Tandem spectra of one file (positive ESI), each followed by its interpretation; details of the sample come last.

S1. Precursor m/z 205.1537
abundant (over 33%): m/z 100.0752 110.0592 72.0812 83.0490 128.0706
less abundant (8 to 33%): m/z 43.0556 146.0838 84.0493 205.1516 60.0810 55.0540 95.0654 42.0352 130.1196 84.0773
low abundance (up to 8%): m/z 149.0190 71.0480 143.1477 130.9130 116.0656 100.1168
Ion formula probably C9H21N2O3+.
Peak assignments: m/z 55.0540 C4H7+; m/z 60.0810 C3H10N+; m/z 72.0812 C4H10N+; m/z 83.0490 C5H7O+; m/z 100.0752 C5H10NO+; m/z 110.0592 C6H8NO+ (C3H13NO2 lost); m/z 128.0706 C6H10NO2+ (C3H11NO lost)

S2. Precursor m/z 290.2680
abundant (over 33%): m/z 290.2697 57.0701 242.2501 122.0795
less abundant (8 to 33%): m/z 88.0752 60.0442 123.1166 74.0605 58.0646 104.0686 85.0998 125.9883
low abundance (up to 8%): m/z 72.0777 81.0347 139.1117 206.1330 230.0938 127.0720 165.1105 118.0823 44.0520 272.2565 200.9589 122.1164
C16H36NO3+; most likely C16H35NO3 as [M+H]+. No structure assigned.
Peak assignments: m/z 57.0701 C4H9+; m/z 58.0646 C3H8N+; m/z 60.0442 C2H6NO+; m/z 74.0605 C3H8NO+; m/z 88.0752 C4H10NO+; m/z 123.1166 C9H15+; m/z 139.1117 C9H15O+; m/z 290.2697 precursor
Chance of each structure: hydroxyhexadecanoate, CCCCCCCCCCCCCCC(O)C(=O)O as [M+NH4]+ (0.13); 2-[2-(dodecylamino)oxyethoxy]ethanol, CCCCCCCCCCCCNOCCOCCO as [M+H]+ (0.04); 2-[2-hydroxyethyl(3-nonoxypropyl)amino]ethanol, CCCCCCCCCOCCCN(CCO)CCO as [M+H]+ (0.04); other (0.79)

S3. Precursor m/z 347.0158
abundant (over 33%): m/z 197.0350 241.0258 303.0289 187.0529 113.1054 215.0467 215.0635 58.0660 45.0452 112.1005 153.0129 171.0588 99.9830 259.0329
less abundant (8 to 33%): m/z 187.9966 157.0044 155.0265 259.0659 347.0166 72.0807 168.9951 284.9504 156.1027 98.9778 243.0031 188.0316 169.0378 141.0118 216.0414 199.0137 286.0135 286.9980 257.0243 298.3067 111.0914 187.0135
By mass alone: 111.0914 C6H11N2+, 72.0807 C4H10N+, 58.0660 C3H8N+.

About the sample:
Organism or sample type: Homo sapiens
Mass spectrometer: 6545 Q-TOF LC/MS
Data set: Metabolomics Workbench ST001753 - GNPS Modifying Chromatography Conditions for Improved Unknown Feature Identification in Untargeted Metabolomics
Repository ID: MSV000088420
